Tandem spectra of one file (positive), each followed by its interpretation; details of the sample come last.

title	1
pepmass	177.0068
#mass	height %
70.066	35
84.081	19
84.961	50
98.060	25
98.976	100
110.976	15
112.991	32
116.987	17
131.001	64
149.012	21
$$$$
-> Precursor loses CO to 149.012, CH2O2 to 131.001, C2H4O2 to 116.987, CH2O2 + H2O to 112.991. It comes off at 18 s.

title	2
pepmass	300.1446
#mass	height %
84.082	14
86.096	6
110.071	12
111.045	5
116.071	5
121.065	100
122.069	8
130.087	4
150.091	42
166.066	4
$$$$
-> C14H22NO6+; most likely C14H21NO6 as [M+H]+. No structure assigned. A better scan would help confirm this. Confidence 0.88. It comes off at 29 s.
Assigned peaks: 84.082 C5H10N+ | 86.096 C5H12N+ | 111.045 C6H7O2+ | 116.071 C5H10NO2+ | 121.065 C8H9O+ | 130.087 C6H12NO2+ | 150.091 C9H12NO+
Candidates for C14H21NO6 [M+H]+, with the chance of each: OCC1OC(O)(CNCCc2ccc(O)cc2)C(O)C1O (in silico), p=6% | O=C(CNCCc1ccc(O)cc1)C(O)C(O)C(O)CO (in silico), p=5% | something else, p=89%

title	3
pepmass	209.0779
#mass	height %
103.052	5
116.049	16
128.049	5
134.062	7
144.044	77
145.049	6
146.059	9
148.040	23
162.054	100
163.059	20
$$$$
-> Unknown. It comes off at 53 s.

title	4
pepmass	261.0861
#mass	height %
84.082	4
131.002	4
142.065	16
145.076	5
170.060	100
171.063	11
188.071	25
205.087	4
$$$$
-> Tentatively O=C(O)C1Cc2c([nH]c3ccccc23)C(C(=O)O)N1 (C13H12N2O4, [M+H]+). Confidence 0.59. It comes off at 116 s.
Assigned peaks: 142.065 C10H8N+ | 145.076 C9H9N2+ | 170.060 C11H8NO+ (loss of C2H5NO3) | 188.071 C11H10NO2+ (loss of C2H3NO2)
Candidates for C13H12N2O4 [M+H]+, with the chance of each: O=C(O)C1Cc2c([nH]c3ccccc23)C(C(=O)O)N1, p=59% | something else, p=41%

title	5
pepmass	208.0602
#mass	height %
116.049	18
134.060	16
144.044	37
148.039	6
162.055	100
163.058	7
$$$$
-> Composition C10H10NO4+; not identified further. A better scan would help confirm this. Confidence 0.98. It comes off at 133 s.
Assigned peaks: 116.049 C8H6N+ (loss of C2H4O4) | 134.060 C8H8NO+ (loss of C2H2O3) | 144.044 C9H6NO+ (loss of CH2O2 + H2O) | 148.039 C8H6NO2+ (loss of C2H4O2) | 162.055 C9H8NO2+ (loss of CH2O2)

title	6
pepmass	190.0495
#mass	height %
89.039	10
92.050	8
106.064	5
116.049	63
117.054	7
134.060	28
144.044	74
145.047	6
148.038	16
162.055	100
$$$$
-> Likely metal adduct ion. Confidence 0.68. It comes off at 134 s.

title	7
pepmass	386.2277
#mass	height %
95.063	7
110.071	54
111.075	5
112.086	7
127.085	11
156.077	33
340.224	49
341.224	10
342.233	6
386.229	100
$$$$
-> Ion formula probably C18H32N3O6+. A better scan would help confirm this. Confidence 0.86. It comes off at 151 s.
Assigned peaks: 110.071 C5H8N3+ | 112.086 C5H10N3+ | 127.085 C6H11N2O+ | 156.077 C6H10N3O2+ | 340.224 C17H30N3O4+ (loss of CH2O2) | 386.229 precursor

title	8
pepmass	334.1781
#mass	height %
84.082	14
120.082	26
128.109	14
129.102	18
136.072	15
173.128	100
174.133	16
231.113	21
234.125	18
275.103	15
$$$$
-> C14H28N3O4S+; most likely C14H27N3O4S as [M+H]+. No structure assigned. A better scan would help confirm this. Confidence 0.91. It comes off at 160 s.
Assigned peaks: 84.082 C5H10N+ | 129.102 C6H13N2O+ | 173.128 C8H17N2O2+ | 231.113 C10H19N2O2S+ | 275.103 C11H19N2O4S+ (loss of C3H9N)
Candidates for C14H27N3O4S [M+H]+, with the chance of each: Ala-Ile-Met, CCC(C)C(NC(=O)C(C)N)C(=O)NC(CCSC)C(=O)O, p=29% | Ala-Leu-Met, CSCCC(NC(=O)C(CC(C)C)NC(=O)C(C)N)C(=O)O, p=7% | something else, p=64%

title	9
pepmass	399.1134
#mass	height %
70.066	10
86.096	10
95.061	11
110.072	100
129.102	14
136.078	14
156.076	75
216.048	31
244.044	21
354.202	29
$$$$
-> Fragments with one fitting formula: 95.061 C5H7N2+, 86.096 C5H12N+, 70.066 C4H8N+. It comes off at 162 s.

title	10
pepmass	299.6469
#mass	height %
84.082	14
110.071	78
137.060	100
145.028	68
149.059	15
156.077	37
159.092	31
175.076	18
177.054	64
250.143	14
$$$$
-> Fragments with one fitting formula: 84.082 C5H10N+. It comes off at 179 s.

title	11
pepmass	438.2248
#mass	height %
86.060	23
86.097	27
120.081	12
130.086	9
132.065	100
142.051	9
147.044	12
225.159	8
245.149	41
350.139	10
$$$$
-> Fragments with one fitting formula: 120.081 C8H10N+, 86.097 C5H12N+, 86.060 C4H8NO+. Commonly read as 86.097 (leucine or isoleucine immonium), though other structures fit. It comes off at 203 s.

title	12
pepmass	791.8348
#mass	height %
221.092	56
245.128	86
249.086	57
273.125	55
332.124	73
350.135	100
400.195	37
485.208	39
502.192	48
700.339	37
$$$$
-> Not annotated. It comes off at 212 s.

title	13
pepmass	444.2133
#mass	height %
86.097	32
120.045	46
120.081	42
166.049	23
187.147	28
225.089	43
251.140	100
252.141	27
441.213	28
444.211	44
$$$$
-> C23H30N3O6+; most likely C23H29N3O6 as [M+H]+. No structure assigned. Class: Carboxylic acids and derivatives. A better scan would help confirm this. Confidence 0.81. It comes off at 215 s.
Assigned peaks: 86.097 C5H12N+ | 120.045 C7H6NO+ | 120.081 C8H10N+ | 166.049 C8H8NO3+ | 187.147 C14H19+ | 225.089 C15H13O2+ | 444.211 precursor

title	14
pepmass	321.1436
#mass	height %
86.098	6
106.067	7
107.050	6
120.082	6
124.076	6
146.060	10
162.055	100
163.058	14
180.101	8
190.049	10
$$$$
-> Ion formula probably C16H21N2O5+. Confidence 0.74. It comes off at 218 s.
Assigned peaks: 86.098 C5H12N+ | 107.050 C7H7O+ | 124.076 C7H10NO+ | 146.060 C9H8NO+ | 162.055 C9H8NO2+ | 180.101 C10H14NO2+ | 190.049 C10H8NO3+

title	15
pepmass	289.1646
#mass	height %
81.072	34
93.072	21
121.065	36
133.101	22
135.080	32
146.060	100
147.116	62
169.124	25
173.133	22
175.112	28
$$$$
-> Ranked ion formulas (unconfirmed): C15H21N4O2+ 0.14. It comes off at 221 s.

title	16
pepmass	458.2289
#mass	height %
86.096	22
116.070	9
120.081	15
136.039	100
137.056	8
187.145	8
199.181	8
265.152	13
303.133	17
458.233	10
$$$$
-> Fragments with one fitting formula: 116.070 C5H10NO2+, 86.096 C5H12N+. Commonly read as 86.096 (leucine or isoleucine immonium), though other structures fit. It comes off at 223 s.

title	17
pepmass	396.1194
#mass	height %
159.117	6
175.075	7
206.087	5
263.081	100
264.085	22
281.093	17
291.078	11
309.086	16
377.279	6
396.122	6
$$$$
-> Ranked ion formulas (unconfirmed): C18H23NO7P+ 0.53; C17H22N3O6S+ 0.26; C20H18N3O6+ 0.13. If right, neutral C18H22NO7P, [M+H]+. If C18H23NO7P+: main product ions: 309.086 C15H18O5P+, 291.078 C15H16O4P+, 281.093 C14H18O4P+, 263.081 C14H16O3P+, 175.075 C11H11O2+, 159.117 C12H15+. It comes off at 258 s.

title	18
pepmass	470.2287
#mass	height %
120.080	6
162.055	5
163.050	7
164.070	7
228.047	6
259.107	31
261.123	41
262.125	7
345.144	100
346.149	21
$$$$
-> Ranked ion formulas (unconfirmed): C23H37NO7P+ 0.20. It comes off at 264 s.

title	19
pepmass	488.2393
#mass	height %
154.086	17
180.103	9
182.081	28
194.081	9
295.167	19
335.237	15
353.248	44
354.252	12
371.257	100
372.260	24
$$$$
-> Ion formula probably C24H39O8S+. What was isolated is the M+1 isotope of that ion. Confidence 0.69. It comes off at 277 s.

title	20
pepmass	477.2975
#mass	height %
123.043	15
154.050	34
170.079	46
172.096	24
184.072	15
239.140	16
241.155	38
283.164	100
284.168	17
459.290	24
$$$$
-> Precursor loses H2O to 459.290. Ranked ion formulas (unconfirmed): C23H45N2O6S+ 0.18. It comes off at 290 s.

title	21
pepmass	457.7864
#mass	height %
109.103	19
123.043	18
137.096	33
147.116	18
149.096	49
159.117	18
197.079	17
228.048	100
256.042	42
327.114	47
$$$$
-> Unknown. It comes off at 297 s.

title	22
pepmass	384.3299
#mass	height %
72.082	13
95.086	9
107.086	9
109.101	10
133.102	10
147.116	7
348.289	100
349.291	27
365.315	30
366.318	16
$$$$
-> Ion formula probably C22H43N2O3+. What was isolated is the M+1 isotope of that ion. Confidence 0.50. It comes off at 300 s.

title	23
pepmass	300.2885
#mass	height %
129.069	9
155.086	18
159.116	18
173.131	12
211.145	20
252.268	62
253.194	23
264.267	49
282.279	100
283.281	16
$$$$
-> A weak lead: SPB 18:1;O2, C18H37NO2, [M+H]+. Confidence 0.58. It comes off at 370 s.
Assigned peaks: 252.268 C17H34N+ (loss of CH4O2) | 264.267 C18H34N+ (loss of 2 H2O) | 282.279 C18H36NO+ (loss of H2O)

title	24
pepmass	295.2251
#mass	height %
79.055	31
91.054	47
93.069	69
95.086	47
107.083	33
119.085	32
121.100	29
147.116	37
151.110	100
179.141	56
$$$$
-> C18H31O3+; most likely C18H30O3 as [M+H]+. No structure assigned. Confidence 0.80. It comes off at 405 s.
Assigned peaks: 79.055 C6H7+ | 91.054 C7H7+ | 93.069 C7H9+ | 95.086 C7H11+ | 107.083 C8H11+ | 119.085 C9H11+ | 121.100 C9H13+ | 147.116 C11H15+ | 151.110 C10H15O+ | 179.141 C12H19O+

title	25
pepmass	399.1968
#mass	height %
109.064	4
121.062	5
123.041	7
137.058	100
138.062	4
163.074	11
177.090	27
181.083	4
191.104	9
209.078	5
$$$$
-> Ranked ion formulas (unconfirmed): C15H31N2O10+ 0.11. It comes off at 498 s.

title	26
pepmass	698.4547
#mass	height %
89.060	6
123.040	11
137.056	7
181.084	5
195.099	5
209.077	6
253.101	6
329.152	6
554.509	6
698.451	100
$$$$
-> Fragments with one fitting formula: 89.060 C4H9O2+. Commonly read as 89.060 (polyethylene glycol unit), though other structures fit. It comes off at 547 s.

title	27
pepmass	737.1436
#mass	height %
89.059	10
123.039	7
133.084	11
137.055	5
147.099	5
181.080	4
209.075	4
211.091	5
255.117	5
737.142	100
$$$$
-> Fragments with one fitting formula: 89.059 C4H9O2+. Commonly read as 89.059 (polyethylene glycol unit), though other structures fit. It comes off at 567 s.

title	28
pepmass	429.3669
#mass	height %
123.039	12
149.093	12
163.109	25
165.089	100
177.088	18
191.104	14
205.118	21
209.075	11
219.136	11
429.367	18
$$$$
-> Composition C29H49O2+; not identified further. A better scan would help confirm this. Confidence 0.93. It comes off at 597 s.
Assigned peaks: 165.089 C10H13O2+ | 177.088 C11H13O2+ | 219.136 C14H19O2+ | 429.367 precursor

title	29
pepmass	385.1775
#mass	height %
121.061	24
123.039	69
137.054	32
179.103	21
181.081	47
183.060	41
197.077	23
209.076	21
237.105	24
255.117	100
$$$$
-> Ion formula probably C17H30NaO8+. Confidence 0.60. It comes off at 631 s.
Assigned peaks: 121.061 C6H10NaO+ | 179.103 C9H16NaO2+ | 181.081 C8H14NaO3+ | 197.077 C8H14NaO4+ | 209.076 C9H14NaO4+ | 255.117 C11H20NaO5+

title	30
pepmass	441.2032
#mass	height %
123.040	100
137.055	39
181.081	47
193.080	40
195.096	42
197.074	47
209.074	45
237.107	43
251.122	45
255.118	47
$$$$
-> C20H34NaO9+; most likely C20H34O9 as [M+Na]+. No structure assigned. A better scan would help confirm this. Confidence 0.71. It comes off at 663 s.
Assigned peaks: 123.040 C5H8NaO2+ | 137.055 C6H10NaO2+ | 181.081 C8H14NaO3+ | 195.096 C9H16NaO3+ | 237.107 C11H18NaO4+ | 251.122 C12H20NaO4+ | 255.118 C11H20NaO5+

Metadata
Organism: Mus musculus
Instrument: maXis
Preparation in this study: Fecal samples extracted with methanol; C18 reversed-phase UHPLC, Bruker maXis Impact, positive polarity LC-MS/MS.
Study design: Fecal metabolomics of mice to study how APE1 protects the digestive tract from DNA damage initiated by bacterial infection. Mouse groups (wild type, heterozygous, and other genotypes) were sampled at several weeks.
Sample metadata: material: feces; method: C18 RP-UHPLC, positive mode, maXis Impact; extract: methanol
Study: SEED Mouse Fecal
